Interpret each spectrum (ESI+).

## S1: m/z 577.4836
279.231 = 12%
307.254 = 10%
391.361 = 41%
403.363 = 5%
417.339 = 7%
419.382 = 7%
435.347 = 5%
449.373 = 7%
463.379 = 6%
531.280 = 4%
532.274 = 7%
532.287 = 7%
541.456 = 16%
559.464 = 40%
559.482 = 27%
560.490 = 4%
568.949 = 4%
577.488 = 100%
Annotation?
C36H65O5+; most likely C36H64O5 as [M+H]+. No structure assigned. Retention 3.5 min.

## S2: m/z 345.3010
69.071 = 6%
71.085 = 7% C5H11+
71.092 = 6%
83.085 = 7%
109.101 = 7% C8H13+
181.018 = 6%
198.988 = 8%
225.013 = 6%
234.039 = 4%
243.013 = 4%
243.032 = 8%
253.251 = 20% C17H33O+ loss of C3H8O3
253.262 = 4%
285.064 = 9%
285.099 = 5%
327.288 = 100% C20H39O3+ loss of H2O
328.082 = 88%
345.300 = 10% precursor
Annotation?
Tentatively the lipid MG 17:0 (C20H40O4, [M+H]+). A better scan would help confirm this. Estimated probability 0.52. Retention 3.3 min.

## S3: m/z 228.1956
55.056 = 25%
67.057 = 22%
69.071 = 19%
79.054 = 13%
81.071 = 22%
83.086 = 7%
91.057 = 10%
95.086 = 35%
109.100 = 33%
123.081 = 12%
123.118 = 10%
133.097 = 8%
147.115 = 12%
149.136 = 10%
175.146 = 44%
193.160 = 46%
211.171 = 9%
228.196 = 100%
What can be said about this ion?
Composition C13H26NO2+; not identified further. A better scan would help confirm this. Retention 3.1 min.

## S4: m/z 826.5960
184.073 = 18% C5H15NO4P+
808.584 = 100% C46H83NO8P+ loss of H2O
826.596 = 76% precursor
Identity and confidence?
C46H85NO9P+; most likely C46H84NO9P as [M+H]+. No structure assigned. Estimated probability 0.84. Retention 5.3 min.

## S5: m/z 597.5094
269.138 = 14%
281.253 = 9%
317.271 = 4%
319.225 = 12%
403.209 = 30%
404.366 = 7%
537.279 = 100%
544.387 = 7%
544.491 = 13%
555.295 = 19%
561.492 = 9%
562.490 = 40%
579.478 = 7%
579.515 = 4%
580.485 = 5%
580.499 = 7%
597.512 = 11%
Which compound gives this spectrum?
Tentative composition C36H69O6+. This ion alone may not settle the call. Retention 3.1 min.

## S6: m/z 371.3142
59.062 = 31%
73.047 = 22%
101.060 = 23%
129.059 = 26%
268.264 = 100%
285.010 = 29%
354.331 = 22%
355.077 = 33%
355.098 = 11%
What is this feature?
Tentative composition C22H43O4+. This spectrum alone may not be enough to confirm it. Retention 3.2 min.

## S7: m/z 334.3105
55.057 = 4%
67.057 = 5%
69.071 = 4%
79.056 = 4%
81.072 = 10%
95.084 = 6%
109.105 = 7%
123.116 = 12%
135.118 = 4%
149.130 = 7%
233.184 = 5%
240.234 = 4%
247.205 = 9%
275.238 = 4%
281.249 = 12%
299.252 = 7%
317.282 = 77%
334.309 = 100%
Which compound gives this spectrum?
Composition C22H40NO+; not identified further. A better scan would help confirm this. Retention 3.5 min.

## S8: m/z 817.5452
163.112 = 7% C11H15O+
179.108 = 3% C11H15O2+
219.174 = 17% C15H23O+
364.192 = 3% C23H26NO3+
470.228 = 9% C25H32N3O6+
503.296 = 4%
526.285 = 6%
576.271 = 12% C32H38N3O7+
632.330 = 19% C36H46N3O7+ loss of C12H27N
688.393 = 63% C40H54N3O7+ loss of C8H19N
713.486 = 4%
731.499 = 3% C45H67N2O6+ loss of C3H6N2O
744.460 = 18% C44H62N3O7+ loss of C4H11N
757.534 = 8%
800.515 = 13%
817.543 = 100% precursor
Which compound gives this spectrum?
Tentative composition C48H73N4O7+. A better scan would help confirm this. Estimated probability 0.62. Retention 5.2 min.

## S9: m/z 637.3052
337.025 = 7%
393.087 = 7% C15H23O8P2+
469.117 = 5% C21H27O8P2+ loss of C12H24
525.181 = 22% C25H35O8P2+ loss of C8H16
581.243 = 71% C29H43O8P2+ loss of C4H8
637.306 = 100% precursor
Identity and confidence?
Tentative composition C33H51O8P2+. This ion alone may not settle the call. Estimated probability 0.76. Retention 2.6 min.

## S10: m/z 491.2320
147.019 = 4%
165.032 = 12% C5H10O4P+
183.041 = 20%
229.002 = 38% C5H11O6P2+
379.105 = 12%
435.168 = 100% C19H33O7P2+ loss of C4H8
491.231 = 28% precursor
Identity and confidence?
Tentative composition C23H41O7P2+. Estimated probability 0.59. Retention 1.8 min.

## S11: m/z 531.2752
119.086 = 66% C9H11+
133.064 = 12% C9H9O+
235.148 = 3% C18H19+
263.128 = 12% C15H19O4+
307.117 = 5% C16H19O6+
397.199 = 13%
411.180 = 8% C24H27O6+ loss of C9H12
531.274 = 100% precursor
Best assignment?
Tentative composition C33H39O6+. This ion alone may not settle the call. Estimated probability 0.72. Retention 2.8 min.

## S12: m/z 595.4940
279.232 = 10% C18H31O2+
375.360 = 7%
391.360 = 15% C26H47O2+
399.330 = 4%
405.377 = 15%
435.347 = 15% C27H47O4+ loss of C9H20O2
463.379 = 5% C29H51O4+ loss of C7H16O2
481.396 = 4%
523.446 = 5%
535.380 = 5%
541.446 = 4% C32H61O6+ loss of C4H6
542.444 = 5%
542.468 = 7%
559.471 = 54% C36H63O4+ loss of 2 H2O
560.475 = 53%
577.483 = 100% C36H65O5+ loss of H2O
578.481 = 17%
595.496 = 72% precursor
What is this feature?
C36H67O6+; most likely C36H66O6 as [M+H]+. No structure assigned. Estimated probability 0.85. Retention 2.4 min.

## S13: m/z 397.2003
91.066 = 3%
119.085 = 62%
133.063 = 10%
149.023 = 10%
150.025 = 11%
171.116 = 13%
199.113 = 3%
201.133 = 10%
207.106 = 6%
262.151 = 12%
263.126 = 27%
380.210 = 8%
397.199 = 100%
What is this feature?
Tentative composition C24H29O5+. A better scan would help confirm this. Retention 2.6 min.

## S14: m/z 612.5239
279.232 = 5% C18H31O2+
405.370 = 7%
510.357 = 5%
511.356 = 9%
550.303 = 4%
559.469 = 23% C36H63O4+ loss of 2 H2O + NH3
577.482 = 100% C36H65O5+ loss of H2O + NH3
595.259 = 6%
595.487 = 24%
612.518 = 6% precursor
Which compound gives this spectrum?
C36H70NO6+; most likely C36H66O6 as [M+NH4]+. No structure assigned. A better scan would help confirm this. Estimated probability 0.76. Retention 2.0 min.

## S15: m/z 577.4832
137.133 = 3% C10H17+
293.253 = 3%
319.268 = 3%
405.370 = 14%
419.391 = 11% C28H51O2+ loss of C8H14O3
431.378 = 5%
443.385 = 5%
449.368 = 9%
461.358 = 7%
463.371 = 5%
505.452 = 5%
517.260 = 4%
523.449 = 10% C36H59O2+ loss of 3 H2O
541.458 = 16%
559.473 = 69% C36H63O4+ loss of H2O
577.482 = 100% precursor
Which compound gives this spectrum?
Tentative composition C36H65O5+. A better scan would help confirm this. Estimated probability 0.75. Retention 3.2 min.

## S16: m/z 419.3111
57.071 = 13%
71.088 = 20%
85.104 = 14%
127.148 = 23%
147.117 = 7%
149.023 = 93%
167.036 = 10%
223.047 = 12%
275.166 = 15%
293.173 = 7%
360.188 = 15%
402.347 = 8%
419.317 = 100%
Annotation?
Low-mass fragments fit 147.117 C11H15+, 127.148 C9H19+. Retention 4.7 min.

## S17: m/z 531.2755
119.086 = 58% C9H11+
133.065 = 10% C9H9O+
235.148 = 3% C18H19+
263.128 = 9% C15H19O4+
307.116 = 5% C16H19O6+
397.201 = 10% C24H29O5+ loss of C9H10O
411.179 = 7% C24H27O6+ loss of C9H12
531.273 = 100% precursor
Best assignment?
Tentative composition C33H39O6+. This ion alone may not settle the call. Estimated probability 0.72. Retention 2.7 min.

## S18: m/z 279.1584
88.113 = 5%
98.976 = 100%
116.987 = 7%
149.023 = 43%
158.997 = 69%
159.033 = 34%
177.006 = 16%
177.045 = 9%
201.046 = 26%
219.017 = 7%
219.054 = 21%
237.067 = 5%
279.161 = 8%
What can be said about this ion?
Likely calcium adduct ion: CaC10H27N2O4+. Estimated probability 0.73. Retention 3.5 min.

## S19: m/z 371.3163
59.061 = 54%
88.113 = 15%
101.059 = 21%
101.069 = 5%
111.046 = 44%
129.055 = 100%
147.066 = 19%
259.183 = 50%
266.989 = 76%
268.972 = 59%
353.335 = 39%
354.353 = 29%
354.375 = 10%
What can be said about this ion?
Composition C22H43O4+; not identified further. A better scan would help confirm this. Retention 3.5 min.

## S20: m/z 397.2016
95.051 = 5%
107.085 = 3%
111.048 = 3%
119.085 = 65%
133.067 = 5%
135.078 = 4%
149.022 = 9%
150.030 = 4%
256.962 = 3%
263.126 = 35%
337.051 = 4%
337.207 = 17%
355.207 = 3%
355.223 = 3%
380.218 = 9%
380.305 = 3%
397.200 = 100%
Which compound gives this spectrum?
Composition C24H29O5+; not identified further. A better scan would help confirm this. Retention 1.0 min.

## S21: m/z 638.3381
223.052 = 4% C11H12O3P+
279.115 = 5% C15H20O3P+
335.177 = 6%
453.123 = 8% C21H27O7P2+ loss of C12H27N
509.186 = 28% C25H35O7P2+ loss of C8H19N
565.248 = 22% C29H43O7P2+ loss of C4H11N
621.309 = 100% C33H51O7P2+ loss of NH3
638.336 = 17% precursor
What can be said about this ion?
Tentative composition C33H54NO7P2+. Estimated probability 0.59. Retention 4.7 min.
Possible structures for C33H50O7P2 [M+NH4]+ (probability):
  CC(C)(C)c1ccc(OP2OCC3(CO2)COP(=O)(Oc2ccc(C(C)(C)C)cc2C(C)(C)C)OC3)c(C(C)(C)C)c1 (0.39)
  none of these (0.61)

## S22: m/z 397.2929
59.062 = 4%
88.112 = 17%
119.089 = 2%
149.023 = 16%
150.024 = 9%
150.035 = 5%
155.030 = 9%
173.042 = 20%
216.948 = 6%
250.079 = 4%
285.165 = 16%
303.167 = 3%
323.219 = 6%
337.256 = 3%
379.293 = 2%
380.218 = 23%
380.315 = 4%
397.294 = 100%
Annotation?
Low-mass fragments fit 88.112 C5H14N+. Retention 3.6 min.

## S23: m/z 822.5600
184.074 = 23% C5H15NO4P+
804.553 = 100% C46H79NO8P+ loss of H2O
822.560 = 68% precursor
What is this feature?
Probably PC 38:6;O, C46H80NO9P, as [M+H]+. Estimated probability 0.85. Retention 4.3 min.

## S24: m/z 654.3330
393.087 = 5% C15H23O8P2+
525.181 = 15% C25H35O8P2+ loss of C8H19N
581.243 = 42% C29H43O8P2+ loss of C4H11N
637.305 = 100% C33H51O8P2+ loss of NH3
654.331 = 15% precursor
Which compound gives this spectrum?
Tentatively CC(C)(C)c1ccc(OP2(=O)OCC3(CO2)COP(=O)(Oc2ccc(C(C)(C)C)cc2C(C)(C)C)OC3)c(C(C)(C)C)c1 (C33H50O8P2, [M+NH4]+). Estimated probability 0.63. Retention 2.8 min.
Possible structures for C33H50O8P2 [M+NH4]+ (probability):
  CC(C)(C)c1ccc(OP2(=O)OCC3(CO2)COP(=O)(Oc2ccc(C(C)(C)C)cc2C(C)(C)C)OC3)c(C(C)(C)C)c1 (0.63)
  none of these (0.37)

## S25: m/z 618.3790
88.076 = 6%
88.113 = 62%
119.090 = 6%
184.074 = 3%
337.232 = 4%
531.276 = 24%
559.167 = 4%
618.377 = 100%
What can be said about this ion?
Low-mass fragments fit 88.113 C5H14N+, 88.076 C4H10NO+. Retention 3.1 min.

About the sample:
Run details: run type: pooled QC; method: reversed phase LC-QTOF
Project: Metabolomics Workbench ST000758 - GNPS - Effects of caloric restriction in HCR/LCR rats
Keywords: Metabolomics Workbench, ST000758, MS analysis
